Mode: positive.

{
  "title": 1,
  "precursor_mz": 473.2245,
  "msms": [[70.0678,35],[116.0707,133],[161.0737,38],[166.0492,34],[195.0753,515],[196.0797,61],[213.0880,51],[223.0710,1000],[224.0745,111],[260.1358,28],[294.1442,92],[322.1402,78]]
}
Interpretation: Low-mass fragments fit 116.0707 C5H10NO2+. Tentative formulas, best first: C20H33N4O9+ (score 0.08, explains 88%). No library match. RT 101 s.

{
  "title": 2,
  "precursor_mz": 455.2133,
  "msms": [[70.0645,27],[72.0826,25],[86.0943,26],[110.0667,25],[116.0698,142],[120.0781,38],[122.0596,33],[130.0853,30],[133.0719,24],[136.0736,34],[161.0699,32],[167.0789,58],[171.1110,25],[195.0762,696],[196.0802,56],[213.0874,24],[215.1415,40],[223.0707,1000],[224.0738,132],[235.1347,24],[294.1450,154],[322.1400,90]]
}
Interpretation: Ion formula probably C20H31N4O8+. The call may need more than this one scan. Confidence 0.58. RT 153 s.
Annotated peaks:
- 116.0698: C5H10NO2+
- 195.0762: C9H11N2O3+
- 223.0707: C10H11N2O4+
- 294.1450: C14H20N3O4+
- 322.1400: C15H20N3O5+

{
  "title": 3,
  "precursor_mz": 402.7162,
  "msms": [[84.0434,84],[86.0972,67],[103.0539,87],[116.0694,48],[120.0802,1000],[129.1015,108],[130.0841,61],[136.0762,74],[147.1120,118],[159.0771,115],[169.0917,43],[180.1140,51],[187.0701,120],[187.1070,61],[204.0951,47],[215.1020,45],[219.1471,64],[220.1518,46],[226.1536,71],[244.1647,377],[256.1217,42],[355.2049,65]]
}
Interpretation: Low-mass fragments fit 147.1120 C6H15N2O2+, 120.0802 C8H10N+, 103.0539 C8H7+, 84.0434 C4H6NO+. Often a marker: 120.0802 (phenylalanine immonium); isomers are possible. No formula scored well. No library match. RT 147 s.

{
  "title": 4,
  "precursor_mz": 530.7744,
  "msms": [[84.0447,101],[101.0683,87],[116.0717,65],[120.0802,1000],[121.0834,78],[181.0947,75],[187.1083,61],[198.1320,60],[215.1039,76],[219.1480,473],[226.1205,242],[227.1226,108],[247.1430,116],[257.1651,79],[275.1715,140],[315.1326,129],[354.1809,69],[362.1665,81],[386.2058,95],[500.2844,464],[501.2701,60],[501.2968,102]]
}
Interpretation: Low-mass fragments fit 120.0802 C8H10N+, 84.0447 C4H6NO+. Often a marker: 120.0802 (phenylalanine immonium); isomers are possible. No formula scored well. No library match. RT 148 s.

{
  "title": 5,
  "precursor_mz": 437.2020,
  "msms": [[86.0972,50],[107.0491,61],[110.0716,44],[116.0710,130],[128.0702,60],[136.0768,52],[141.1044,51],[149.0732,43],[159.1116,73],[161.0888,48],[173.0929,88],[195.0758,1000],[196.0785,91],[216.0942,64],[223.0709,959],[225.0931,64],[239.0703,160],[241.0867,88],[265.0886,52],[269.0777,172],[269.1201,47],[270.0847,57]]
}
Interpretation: Ion formula probably C20H29N4O7+. This scan alone may not settle the call. Confidence 0.64. RT 154 s.
Annotated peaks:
- 86.0972: C5H12N+
- 107.0491: C7H7O+
- 110.0716: C5H8N3+
- 116.0710: C5H10NO2+
- 128.0702: C6H10NO2+
- 159.1116: C7H15N2O2+
- 195.0758: C9H11N2O3+
- 223.0709: C10H11N2O4+
- 239.0703: C15H11O3+

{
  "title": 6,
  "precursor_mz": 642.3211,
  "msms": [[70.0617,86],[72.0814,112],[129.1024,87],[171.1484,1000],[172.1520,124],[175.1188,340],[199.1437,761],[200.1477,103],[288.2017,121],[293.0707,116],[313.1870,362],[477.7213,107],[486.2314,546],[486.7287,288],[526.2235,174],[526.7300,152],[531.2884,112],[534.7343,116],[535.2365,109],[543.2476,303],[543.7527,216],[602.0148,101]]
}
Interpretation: Low-mass fragments fit 129.1024 C6H13N2O+. No formula scored well. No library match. RT 163 s.

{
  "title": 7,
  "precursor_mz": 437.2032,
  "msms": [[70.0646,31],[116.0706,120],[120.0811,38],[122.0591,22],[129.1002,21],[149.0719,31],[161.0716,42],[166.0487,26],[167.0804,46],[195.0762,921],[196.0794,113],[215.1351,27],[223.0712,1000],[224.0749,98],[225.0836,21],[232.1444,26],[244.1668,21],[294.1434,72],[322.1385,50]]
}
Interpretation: Ion formula probably C20H29N4O7+. Confidence 0.58. RT 168 s.
Annotated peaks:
- 116.0706: C5H10NO2+
- 161.0716: C9H9N2O+
- 167.0804: C8H11N2O2+
- 195.0762: C9H11N2O3+
- 223.0712: C10H11N2O4+
- 294.1434: C14H20N3O4+
- 322.1385: C15H20N3O5+

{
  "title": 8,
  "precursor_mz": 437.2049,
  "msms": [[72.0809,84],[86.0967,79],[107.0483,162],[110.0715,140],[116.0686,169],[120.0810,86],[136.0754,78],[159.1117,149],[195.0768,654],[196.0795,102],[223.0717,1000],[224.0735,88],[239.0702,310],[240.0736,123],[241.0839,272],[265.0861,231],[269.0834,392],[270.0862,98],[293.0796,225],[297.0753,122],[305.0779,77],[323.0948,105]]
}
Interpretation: Low-mass fragments fit 136.0754 C8H10NO+, 120.0810 C8H10N+, 86.0967 C5H12N+, 72.0809 C4H10N+. No formula scored well. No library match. RT 155 s.

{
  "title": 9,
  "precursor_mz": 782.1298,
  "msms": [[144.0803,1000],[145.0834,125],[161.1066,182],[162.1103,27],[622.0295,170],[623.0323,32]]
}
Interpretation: Low-mass fragments fit 161.1066 C10H13N2+, 144.0803 C10H10N+. No formula scored well. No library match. RT 102 s.

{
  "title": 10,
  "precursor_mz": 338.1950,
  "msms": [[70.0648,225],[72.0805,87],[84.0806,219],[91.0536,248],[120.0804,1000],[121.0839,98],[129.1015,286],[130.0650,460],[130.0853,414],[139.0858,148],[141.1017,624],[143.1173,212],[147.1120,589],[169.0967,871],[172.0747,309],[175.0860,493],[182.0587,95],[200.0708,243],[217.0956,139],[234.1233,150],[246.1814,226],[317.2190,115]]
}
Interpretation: Ion formula probably C16H29NNaO5+. Another ion of the same compound would help confirm this. Some main peaks are unassigned, so the spectrum may be mixed. RT 174 s.

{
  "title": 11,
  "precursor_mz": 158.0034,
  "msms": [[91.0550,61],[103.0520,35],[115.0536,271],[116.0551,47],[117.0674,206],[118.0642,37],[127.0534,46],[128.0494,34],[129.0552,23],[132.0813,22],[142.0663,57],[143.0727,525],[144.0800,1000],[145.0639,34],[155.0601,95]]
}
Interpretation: No formula scored well. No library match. RT 96 s.

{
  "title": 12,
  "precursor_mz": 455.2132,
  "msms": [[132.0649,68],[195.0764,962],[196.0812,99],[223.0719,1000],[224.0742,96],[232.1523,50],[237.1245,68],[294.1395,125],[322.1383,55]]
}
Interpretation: Low-mass fragments fit 132.0649 C5H10NO3+. Tentative formulas, best first: C20H31N4O8+ (score 0.17, explains 91%). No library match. RT 111 s.

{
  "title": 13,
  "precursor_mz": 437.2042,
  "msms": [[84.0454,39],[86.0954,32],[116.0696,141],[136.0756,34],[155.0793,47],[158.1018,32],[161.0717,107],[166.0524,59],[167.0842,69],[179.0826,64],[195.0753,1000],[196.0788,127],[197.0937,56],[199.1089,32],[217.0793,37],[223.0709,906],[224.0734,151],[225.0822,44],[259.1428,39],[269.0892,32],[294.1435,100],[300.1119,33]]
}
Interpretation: Ion formula probably C20H29N4O7+. Confidence 0.58. RT 152 s.
Annotated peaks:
- 116.0696: C5H10NO2+
- 167.0842: C13H11+
- 195.0753: C9H11N2O3+
- 223.0709: C10H11N2O4+
- 225.0822: C5H13N4O6+
- 294.1435: C14H20N3O4+

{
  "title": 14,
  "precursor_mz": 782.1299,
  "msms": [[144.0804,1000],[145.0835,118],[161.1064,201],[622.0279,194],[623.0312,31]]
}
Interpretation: Low-mass fragments fit 161.1064 C10H13N2+, 144.0804 C10H10N+. No formula scored well. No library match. RT 96 s.

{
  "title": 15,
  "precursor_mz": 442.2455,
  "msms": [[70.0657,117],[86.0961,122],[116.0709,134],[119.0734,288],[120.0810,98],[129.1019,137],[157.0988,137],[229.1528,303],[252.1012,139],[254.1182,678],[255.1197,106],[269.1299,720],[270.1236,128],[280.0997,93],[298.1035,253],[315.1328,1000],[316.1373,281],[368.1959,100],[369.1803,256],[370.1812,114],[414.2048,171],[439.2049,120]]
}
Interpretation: Low-mass fragments fit 129.1019 C6H13N2O+, 120.0810 C8H10N+, 116.0709 C5H10NO2+, 86.0961 C5H12N+, 70.0657 C4H8N+. No formula scored well. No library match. RT 170 s.

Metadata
Source: Acinonyx jubatus
Instrument: maXis
Health: healthy
Method: C18 positive ESI maXis
Treatment: original diet (Special Beef)
Material: feces
Study: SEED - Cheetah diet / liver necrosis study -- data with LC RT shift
